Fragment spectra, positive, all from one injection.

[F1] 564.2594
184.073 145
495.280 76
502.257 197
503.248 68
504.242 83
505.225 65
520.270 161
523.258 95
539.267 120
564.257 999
Mass differences fit CO2 to 520.270, C2H4O2 to 504.242. Ranked ion formulas (unconfirmed): C29H42NO8S+ (80% of fragment height). Elutes at 7.4 min.

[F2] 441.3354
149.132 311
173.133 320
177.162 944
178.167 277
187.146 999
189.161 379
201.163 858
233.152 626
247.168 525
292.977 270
Composition C29H45O3+; not identified further. (p = 1.00). Elutes at 7.5 min.
Annotated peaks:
247.168 = C16H23O2+
233.152 = C15H21O2+
201.163 = C15H21+
177.162 = C13H21+
173.133 = C13H17+
149.132 = C11H17+

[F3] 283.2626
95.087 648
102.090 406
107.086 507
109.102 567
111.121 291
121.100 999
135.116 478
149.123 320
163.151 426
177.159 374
C18H35O2+; most likely C18H34O2 as [M+H]+. No structure assigned. Elutes at 7.6 min.

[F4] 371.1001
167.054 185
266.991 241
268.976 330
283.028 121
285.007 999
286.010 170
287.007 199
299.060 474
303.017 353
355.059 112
Reads as siloxane background ion. (p = 0.95). Elutes at 7.7 min.

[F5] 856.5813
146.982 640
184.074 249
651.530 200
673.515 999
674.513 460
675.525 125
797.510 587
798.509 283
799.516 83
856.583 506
Tentatively the lipid PC 40:6 (C48H84NO8P, [M+Na]+). (p = 0.56). Elutes at 8.2 min.
Annotated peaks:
856.583 = precursor
797.510 = C45H75NaO8P+ loss of C3H9N
146.982 = C2H5NaO4P+

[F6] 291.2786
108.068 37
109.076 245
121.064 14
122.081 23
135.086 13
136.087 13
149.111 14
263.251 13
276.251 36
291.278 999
Tentative composition C19H35N2+. A better scan would help confirm this. (p = 0.66). Elutes at 8.3 min.
Annotated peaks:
291.278 = precursor
109.076 = C6H9N2+

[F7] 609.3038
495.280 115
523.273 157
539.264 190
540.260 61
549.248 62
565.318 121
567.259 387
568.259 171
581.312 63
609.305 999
Mass differences fit CO to 581.312, C3H6 to 567.259, CO2 to 565.318. Elutes at 8.3 min.

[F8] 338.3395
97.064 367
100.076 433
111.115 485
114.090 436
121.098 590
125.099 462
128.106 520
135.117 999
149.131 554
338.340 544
Small ions: 135.117 C10H15+, 111.115 C8H15+, 100.076 C5H10NO+. Elutes at 8.3 min.

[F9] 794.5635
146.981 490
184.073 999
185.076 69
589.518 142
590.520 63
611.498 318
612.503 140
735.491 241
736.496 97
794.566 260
C45H81NO8P+; most likely C45H80NO8P as [M+H]+. No structure assigned. A better scan would help confirm this. (p = 0.87). Elutes at 8.3 min.
Annotated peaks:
794.566 = precursor
735.491 = C42H72O8P+ loss of C3H9N
589.518 = C38H69O4+

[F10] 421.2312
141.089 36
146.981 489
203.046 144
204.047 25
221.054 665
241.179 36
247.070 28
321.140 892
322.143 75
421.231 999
C18H39NaO7P+; most likely C18H39O7P as [M+Na]+. No structure assigned. Class: Organic phosphoric acids and derivatives. (p = 0.98). Elutes at 8.3 min.
Annotated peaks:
421.231 = precursor
241.179 = C14H25O3+
221.054 = C6H15NaO5P+
146.981 = C2H5NaO4P+
Chance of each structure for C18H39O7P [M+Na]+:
Tri(butoxyethyl)phosphate, CCCCOCCOP(=O)(OCCOCCCC)OCCOCCCC 0.17
not listed 0.83

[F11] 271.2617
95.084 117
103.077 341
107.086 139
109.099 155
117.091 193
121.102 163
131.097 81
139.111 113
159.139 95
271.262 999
Composition C17H35O2+; not identified further. Elutes at 8.3 min.

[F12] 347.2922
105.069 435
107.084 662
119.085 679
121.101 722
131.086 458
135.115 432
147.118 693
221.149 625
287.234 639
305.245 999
Tentatively the lipid FA 20:4 ester of isopropanol (C23H38O2, [M+H]+). (p = 0.54). Elutes at 8.4 min.
Annotated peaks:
305.245 = C20H33O2+ loss of C3H6
287.234 = C20H31O+ loss of C3H8O
147.118 = C11H15+
135.115 = C10H15+
131.086 = C10H11+
121.101 = C9H13+
119.085 = C9H11+
107.084 = C8H11+
105.069 = C8H9+

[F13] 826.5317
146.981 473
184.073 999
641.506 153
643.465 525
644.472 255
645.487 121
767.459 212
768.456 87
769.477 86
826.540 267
Tentatively the lipid PC 40:9;O (C48H78NO9P, [M+H-H2O]+). A better scan would help confirm this. (p = 0.66). Elutes at 8.5 min.
Annotated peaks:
826.540 = precursor
769.477 = C45H70O8P+ loss of C3H7N
768.456 = C44H67NO8P+ loss of C4H10
767.459 = C45H68O8P+ loss of C3H9N

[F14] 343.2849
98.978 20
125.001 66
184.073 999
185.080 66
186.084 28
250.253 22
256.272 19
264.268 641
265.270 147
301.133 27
Ranked ion formulas (unconfirmed): C21H35N4+ (52% of fragment height). Elutes at 8.6 min.

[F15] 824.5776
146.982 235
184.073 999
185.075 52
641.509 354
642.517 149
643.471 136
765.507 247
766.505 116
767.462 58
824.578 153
Tentative composition C44H84NNaO9P+. (p = 0.54). Elutes at 8.6 min.
Annotated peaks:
765.507 = C41H75NaO9P+ loss of C3H9N
146.982 = C2H5NaO4P+

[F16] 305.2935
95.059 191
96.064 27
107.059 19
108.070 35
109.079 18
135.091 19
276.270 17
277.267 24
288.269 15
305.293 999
Tentative composition C20H37N2+. A better scan would help confirm this. (p = 0.81). Elutes at 8.7 min.
Annotated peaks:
305.293 = precursor
288.269 = C20H34N+ loss of NH3
276.270 = C19H34N+ loss of CH3N
135.091 = C8H11N2+
95.059 = C5H7N2+
Chance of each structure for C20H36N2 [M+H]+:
4-N-tetradecylbenzene-1,4-diamine, CCCCCCCCCCCCCCNc1ccc(N)cc1 0.31
not listed 0.69

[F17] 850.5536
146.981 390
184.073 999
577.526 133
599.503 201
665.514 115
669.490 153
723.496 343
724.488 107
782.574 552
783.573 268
Tentative composition C47H81NO10P+. (p = 0.53). Elutes at 8.7 min.
Annotated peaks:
724.488 = C40H71NO8P+
723.496 = C41H72O8P+
599.503 = C39H67O4+
577.526 = C34H74O4P+

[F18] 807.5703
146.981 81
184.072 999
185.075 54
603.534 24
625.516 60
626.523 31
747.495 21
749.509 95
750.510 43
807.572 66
Probably PC 38:6, C46H80NO8P, as [M+H]+. What was isolated is the M+1 isotope of that ion. (p = 0.77). Elutes at 8.9 min.

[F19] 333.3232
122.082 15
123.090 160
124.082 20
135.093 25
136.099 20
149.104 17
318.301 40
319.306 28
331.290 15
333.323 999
C22H41N2+; most likely C22H40N2 as [M+H]+. No structure assigned. A better scan would help confirm this. (p = 0.73). Elutes at 8.9 min.
Annotated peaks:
333.323 = precursor
123.090 = C7H11N2+

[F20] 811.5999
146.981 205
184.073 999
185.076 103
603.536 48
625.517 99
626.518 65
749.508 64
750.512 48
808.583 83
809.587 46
Probably PC 38:4, C46H84NO8P, as [M+H]+. What was isolated is the M+1 isotope of that ion. (p = 0.80). Elutes at 9.0 min.

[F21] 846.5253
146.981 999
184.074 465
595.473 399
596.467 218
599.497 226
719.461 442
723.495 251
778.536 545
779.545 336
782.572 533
Tentative composition C45H78NNaO10P+. Another ion of the same compound would help confirm this. (p = 0.50). Elutes at 9.1 min.
Annotated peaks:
146.981 = C2H5NaO4P+

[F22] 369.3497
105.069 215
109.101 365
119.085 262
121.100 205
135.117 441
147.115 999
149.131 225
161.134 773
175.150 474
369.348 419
[M+H-2H2O]+ of C27H48O2; a weak lead is 5beta-cholestane-3alpha,7alpha-diol, CC(C)CCCC(C)C1CCC2C3C(O)CC4CC(O)CCC4(C)C3CCC12C or something close to it. (p = 0.51). Elutes at 9.2 min.
Annotated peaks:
369.348 = precursor
149.131 = C11H17+
147.115 = C11H15+
135.117 = C10H15+
121.100 = C9H13+
119.085 = C9H11+
109.101 = C8H13+
105.069 = C8H9+
Chance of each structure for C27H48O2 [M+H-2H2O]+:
5-beta-cholestan-3-beta,6-beta-diol, CC(C)CCCC(C)C1CCC2C3CC(O)C4CC(O)CCC4(C)C3CCC12C 0.13
CC(C)CCCC(C)C1CCC2C3CCC4CC(O)CC(O)C4(C)C3CCC12C 0.06
5beta-cholestane-3alpha,7alpha-diol, CC(C)CCCC(C)C1CCC2C3C(O)CC4CC(O)CCC4(C)C3CCC12C 0.05
5alpha-Hydroxycholesterol, CC(C)CCCC(C)C1CCC2C3CCC4(O)CC(O)CCC4(C)C3CCC12C 0.05
not listed 0.71

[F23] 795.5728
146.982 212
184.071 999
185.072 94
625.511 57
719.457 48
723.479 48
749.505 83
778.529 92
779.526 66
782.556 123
Tentative composition C45H81NO8P+. What was isolated is the M+1 isotope of that ion. (p = 0.72). Elutes at 9.3 min.

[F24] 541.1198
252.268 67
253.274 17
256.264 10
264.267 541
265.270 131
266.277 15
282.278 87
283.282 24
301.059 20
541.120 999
Reads as siloxane background ion. A better scan would help confirm this. (p = 0.93). Elutes at 9.3 min.

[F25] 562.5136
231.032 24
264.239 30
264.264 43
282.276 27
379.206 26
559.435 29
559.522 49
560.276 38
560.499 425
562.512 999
Ranked ion formulas (unconfirmed): C36H68NO3+ (35% of fragment height). Elutes at 9.6 min.

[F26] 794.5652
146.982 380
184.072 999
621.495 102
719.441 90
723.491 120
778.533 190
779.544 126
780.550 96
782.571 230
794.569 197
Tentative composition C45H81NO8P+. Elutes at 9.6 min.
Annotated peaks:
794.569 = precursor
780.550 = C44H79NO8P+ loss of CH2
778.533 = C44H77NO8P+ loss of CH4
723.491 = C41H72O8P+ loss of C4H9N

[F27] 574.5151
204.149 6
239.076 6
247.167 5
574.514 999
Composition C35H69NNaO3+; not identified further. Another ion of the same compound would help confirm this. (p = 0.98). Elutes at 9.7 min.

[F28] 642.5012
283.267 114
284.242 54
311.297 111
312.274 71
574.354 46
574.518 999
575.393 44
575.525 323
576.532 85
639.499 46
Reads as inorganic or metal-containing ion. A better scan would help confirm this. (p = 0.76). Elutes at 9.7 min.

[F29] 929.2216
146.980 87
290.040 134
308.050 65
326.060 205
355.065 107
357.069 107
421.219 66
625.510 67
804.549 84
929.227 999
Reads as siloxane background ion. A better scan would help confirm this. (p = 0.93). Elutes at 9.8 min.

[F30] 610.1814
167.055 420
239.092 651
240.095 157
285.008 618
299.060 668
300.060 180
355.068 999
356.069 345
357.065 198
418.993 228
Reads as siloxane background ion. (p = 0.95). Elutes at 9.8 min.

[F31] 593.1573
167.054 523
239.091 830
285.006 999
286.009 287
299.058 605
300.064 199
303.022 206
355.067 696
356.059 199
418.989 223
Reads as siloxane background ion. (p = 0.95). Elutes at 9.8 min.

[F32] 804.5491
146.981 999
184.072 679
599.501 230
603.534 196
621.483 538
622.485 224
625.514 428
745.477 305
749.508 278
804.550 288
Tentative composition C46H79NO8P+. A better scan would help confirm this. (p = 0.70). Elutes at 9.8 min.
Annotated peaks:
804.550 = precursor
749.508 = C43H74O8P+ loss of C3H5N
745.477 = C43H70O8P+ loss of C3H9N
603.534 = C39H71O4+
599.501 = C39H67O4+

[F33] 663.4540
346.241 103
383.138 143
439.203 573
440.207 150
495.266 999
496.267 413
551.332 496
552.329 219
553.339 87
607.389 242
[M+H]+ of C42H63O4P, probably Tris(2,4-di-tert-butylphenyl)phosphate, CC(C)(C)c1ccc(OP(=O)(Oc2ccc(C(C)(C)C)cc2C(C)(C)C)Oc2ccc(C(C)(C)C)cc2C(C)(C)C)c(C(C)(C)C)c1. (p = 0.82). Elutes at 9.9 min.
Annotated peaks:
607.389 = C38H56O4P+ loss of C4H8
495.266 = C30H40O4P+
439.203 = C26H32O4P+
383.138 = C22H24O4P+
Chance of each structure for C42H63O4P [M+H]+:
Tris(2,4-di-tert-butylphenyl)phosphate, CC(C)(C)c1ccc(OP(=O)(Oc2ccc(C(C)(C)C)cc2C(C)(C)C)Oc2ccc(C(C)(C)C)cc2C(C)(C)C)c(C(C)(C)C)c1 0.82
not listed 0.18

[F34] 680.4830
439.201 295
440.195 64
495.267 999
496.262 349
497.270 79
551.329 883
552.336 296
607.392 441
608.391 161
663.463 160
Tentative composition C42H67NO4P+. (p = 0.85). Elutes at 9.9 min.
Annotated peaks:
607.392 = C38H56O4P+ loss of C4H11N
551.329 = C34H48O4P+
496.262 = C29H39NO4P+
495.267 = C30H40O4P+
440.195 = C25H31NO4P+
439.201 = C26H32O4P+

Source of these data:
Source given for the study: animalia
Mass spectrometer: maXis
Preparation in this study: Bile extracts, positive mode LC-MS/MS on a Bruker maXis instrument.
Material: bile
Method: positive mode LC-MS/MS, maXis
Project: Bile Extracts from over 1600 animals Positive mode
